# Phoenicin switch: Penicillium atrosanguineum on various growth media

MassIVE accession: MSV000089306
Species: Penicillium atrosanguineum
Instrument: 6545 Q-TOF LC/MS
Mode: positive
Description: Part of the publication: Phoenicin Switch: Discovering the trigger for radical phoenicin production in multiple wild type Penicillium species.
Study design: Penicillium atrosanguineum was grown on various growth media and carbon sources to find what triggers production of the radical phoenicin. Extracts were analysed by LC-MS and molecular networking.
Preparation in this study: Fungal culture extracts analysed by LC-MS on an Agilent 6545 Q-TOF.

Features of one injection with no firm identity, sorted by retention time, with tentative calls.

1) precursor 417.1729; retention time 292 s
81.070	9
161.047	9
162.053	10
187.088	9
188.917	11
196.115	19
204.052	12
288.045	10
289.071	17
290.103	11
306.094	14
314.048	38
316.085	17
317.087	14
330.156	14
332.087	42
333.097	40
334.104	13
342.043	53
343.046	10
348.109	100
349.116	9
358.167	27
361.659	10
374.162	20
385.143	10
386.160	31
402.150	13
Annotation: Fragments with one fitting formula: 81.070 C6H9+. Formula: undetermined. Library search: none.

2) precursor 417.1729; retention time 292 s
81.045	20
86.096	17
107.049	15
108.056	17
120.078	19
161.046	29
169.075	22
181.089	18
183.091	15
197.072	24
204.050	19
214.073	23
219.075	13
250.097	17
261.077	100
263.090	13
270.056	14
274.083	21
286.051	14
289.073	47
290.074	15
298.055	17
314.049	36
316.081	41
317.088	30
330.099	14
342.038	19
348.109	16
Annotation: Fragments with one fitting formula: 86.096 C5H12N+, 81.045 C4H5N2+. Formula: undetermined. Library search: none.

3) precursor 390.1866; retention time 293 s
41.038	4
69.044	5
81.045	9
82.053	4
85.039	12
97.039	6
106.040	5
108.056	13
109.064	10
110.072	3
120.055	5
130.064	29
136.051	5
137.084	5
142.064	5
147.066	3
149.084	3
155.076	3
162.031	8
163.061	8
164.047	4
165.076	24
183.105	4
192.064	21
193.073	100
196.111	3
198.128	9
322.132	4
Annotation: Fragments with one fitting formula: 85.039 C3H5N2O+, 81.045 C4H5N2+, 69.044 C3H5N2+. Formula: undetermined. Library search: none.

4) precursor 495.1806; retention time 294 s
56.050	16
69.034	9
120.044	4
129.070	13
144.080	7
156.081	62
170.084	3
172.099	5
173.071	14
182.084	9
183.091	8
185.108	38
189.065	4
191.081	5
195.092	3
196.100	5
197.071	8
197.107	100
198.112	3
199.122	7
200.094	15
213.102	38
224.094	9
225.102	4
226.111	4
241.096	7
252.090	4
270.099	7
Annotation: Fragments with one fitting formula: 156.081 C11H10N+, 144.080 C10H10N+, 129.070 C10H9+, 69.034 C4H5O+, 56.050 C3H6N+. Ranked ion formulas (unconfirmed): C19H31N2O13+, score 0.18. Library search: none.

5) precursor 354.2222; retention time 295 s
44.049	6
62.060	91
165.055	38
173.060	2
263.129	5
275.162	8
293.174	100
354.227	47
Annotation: Fragments with one fitting formula: 62.060 C2H8NO+, 44.049 C2H6N+. Formula: undetermined. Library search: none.

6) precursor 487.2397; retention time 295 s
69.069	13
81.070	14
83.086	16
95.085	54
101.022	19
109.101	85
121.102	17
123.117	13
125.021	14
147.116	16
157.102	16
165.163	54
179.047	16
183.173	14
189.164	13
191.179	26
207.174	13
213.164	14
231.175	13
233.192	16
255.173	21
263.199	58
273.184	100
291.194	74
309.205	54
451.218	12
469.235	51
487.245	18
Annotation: Precursor loses 2 H2O to 451.218. Fragments with one fitting formula: 157.102 C12H13+, 147.116 C11H15+, 123.117 C9H15+, 109.101 C8H13+, 95.085 C7H11+, 83.086 C6H11+, 81.070 C6H9+, 69.069 C5H9+. Formula: undetermined. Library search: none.

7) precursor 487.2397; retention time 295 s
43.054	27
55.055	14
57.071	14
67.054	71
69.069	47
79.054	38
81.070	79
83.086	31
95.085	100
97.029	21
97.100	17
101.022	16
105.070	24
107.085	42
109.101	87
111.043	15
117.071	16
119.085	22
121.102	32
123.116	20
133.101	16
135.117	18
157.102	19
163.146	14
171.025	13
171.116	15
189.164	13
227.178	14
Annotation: Fragments with one fitting formula: 171.116 C13H15+, 157.102 C12H13+, 135.117 C10H15+, 133.101 C10H13+, 119.085 C9H11+, 117.071 C9H9+, 109.101 C8H13+, 107.085 C8H11+, 105.070 C8H9+, 97.100 C7H13+, 97.029 C5H5O2+, 95.085 C7H11+, 83.086 C6H11+, 81.070 C6H9+, 79.054 C6H7+, 69.069 C5H9+, 67.054 C5H7+, 57.071 C4H9+, 55.055 C4H7+, 43.054 C3H7+. Ranked ion formulas (unconfirmed): C20H39O13+, score 0.20. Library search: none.

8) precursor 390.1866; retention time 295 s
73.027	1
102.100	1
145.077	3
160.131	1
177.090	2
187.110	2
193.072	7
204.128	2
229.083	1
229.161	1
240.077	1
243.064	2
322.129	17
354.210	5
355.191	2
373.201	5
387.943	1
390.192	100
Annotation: Precursor loses HCl to 354.210, C8H13NO5 to 187.110. Formula: undetermined. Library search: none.

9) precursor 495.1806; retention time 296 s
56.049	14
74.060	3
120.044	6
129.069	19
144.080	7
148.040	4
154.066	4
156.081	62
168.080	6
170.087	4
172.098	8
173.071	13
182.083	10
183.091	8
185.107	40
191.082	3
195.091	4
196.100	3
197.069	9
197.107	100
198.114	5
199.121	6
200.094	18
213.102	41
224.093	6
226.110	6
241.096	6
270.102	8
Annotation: Fragments with one fitting formula: 156.081 C11H10N+, 144.080 C10H10N+, 56.049 C3H6N+. Ranked ion formulas (unconfirmed): C19H31N2O13+, score 0.18. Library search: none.

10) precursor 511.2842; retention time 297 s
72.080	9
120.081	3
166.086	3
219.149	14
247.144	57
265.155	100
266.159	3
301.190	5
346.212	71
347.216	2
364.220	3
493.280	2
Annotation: Fragments with one fitting formula: 72.080 C4H10N+. Ranked ion formulas (unconfirmed): C22H43N2O11+, score 0.20. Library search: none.

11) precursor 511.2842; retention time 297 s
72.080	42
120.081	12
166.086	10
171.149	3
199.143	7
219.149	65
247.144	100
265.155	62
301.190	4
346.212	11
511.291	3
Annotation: Fragments with one fitting formula: 120.081 C8H10N+, 72.080 C4H10N+. Ranked ion formulas (unconfirmed): C22H43N2O11+, score 0.24. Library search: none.

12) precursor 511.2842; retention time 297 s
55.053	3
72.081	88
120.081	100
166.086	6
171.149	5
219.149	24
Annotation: Fragments with one fitting formula: 120.081 C8H10N+, 72.081 C4H10N+. Ranked ion formulas (unconfirmed): C22H43N2O11+, score 0.26. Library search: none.

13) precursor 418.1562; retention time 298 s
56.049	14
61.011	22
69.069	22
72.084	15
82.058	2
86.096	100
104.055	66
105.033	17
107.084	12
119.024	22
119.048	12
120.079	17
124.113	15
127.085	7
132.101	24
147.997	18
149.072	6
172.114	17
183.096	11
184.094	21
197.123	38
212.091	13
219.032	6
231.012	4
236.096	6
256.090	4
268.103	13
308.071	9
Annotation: Fragments with one fitting formula: 86.096 C5H12N+, 69.069 C5H9+, 56.049 C3H6N+. Formula: undetermined. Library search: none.

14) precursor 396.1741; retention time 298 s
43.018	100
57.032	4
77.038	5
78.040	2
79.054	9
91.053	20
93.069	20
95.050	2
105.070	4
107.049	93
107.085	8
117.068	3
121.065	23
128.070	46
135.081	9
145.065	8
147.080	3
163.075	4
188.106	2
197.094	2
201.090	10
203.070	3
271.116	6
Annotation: Fragments with one fitting formula: 135.081 C9H11O+, 93.069 C7H9+, 91.053 C7H7+, 79.054 C6H7+, 77.038 C6H5+, 43.018 C2H3O+. Formula: undetermined. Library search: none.

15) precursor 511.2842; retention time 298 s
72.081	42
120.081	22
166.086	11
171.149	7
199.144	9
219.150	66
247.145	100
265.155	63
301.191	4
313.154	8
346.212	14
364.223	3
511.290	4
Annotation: Fragments with one fitting formula: 120.081 C8H10N+, 72.081 C4H10N+. Ranked ion formulas (unconfirmed): C22H43N2O11+, score 0.23. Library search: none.

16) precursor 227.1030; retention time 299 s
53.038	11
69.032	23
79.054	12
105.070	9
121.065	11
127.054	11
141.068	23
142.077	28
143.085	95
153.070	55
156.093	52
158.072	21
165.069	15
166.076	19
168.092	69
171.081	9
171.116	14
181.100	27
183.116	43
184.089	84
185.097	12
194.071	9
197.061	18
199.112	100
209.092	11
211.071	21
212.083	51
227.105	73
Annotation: Precursor loses H2O to 209.092. Fragments with one fitting formula: 171.116 C13H15+, 143.085 C11H11+, 105.070 C8H9+, 79.054 C6H7+, 53.038 C4H5+. Formula: undetermined. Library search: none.

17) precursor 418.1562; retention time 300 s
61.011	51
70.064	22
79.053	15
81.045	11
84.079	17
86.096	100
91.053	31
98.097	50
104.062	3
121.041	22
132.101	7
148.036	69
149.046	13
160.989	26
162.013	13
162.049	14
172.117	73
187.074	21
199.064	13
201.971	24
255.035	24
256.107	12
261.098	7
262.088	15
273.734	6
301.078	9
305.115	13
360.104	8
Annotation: Fragments with one fitting formula: 98.097 C6H12N+, 86.096 C5H12N+, 81.045 C4H5N2+, 79.053 C6H7+, 70.064 C4H8N+. Ranked ion formulas (unconfirmed): C15H25N9NaS2+, score 0.17. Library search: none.

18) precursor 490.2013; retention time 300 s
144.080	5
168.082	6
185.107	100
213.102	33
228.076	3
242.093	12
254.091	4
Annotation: Fragments with one fitting formula: 168.082 C12H10N+. Ranked ion formulas (unconfirmed): C20H32N3O11+, score 0.22. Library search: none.

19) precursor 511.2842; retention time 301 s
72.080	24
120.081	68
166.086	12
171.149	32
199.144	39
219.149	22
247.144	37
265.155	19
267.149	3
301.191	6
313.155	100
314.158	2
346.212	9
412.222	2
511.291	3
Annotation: Fragments with one fitting formula: 120.081 C8H10N+, 72.080 C4H10N+. Formula: undetermined. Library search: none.
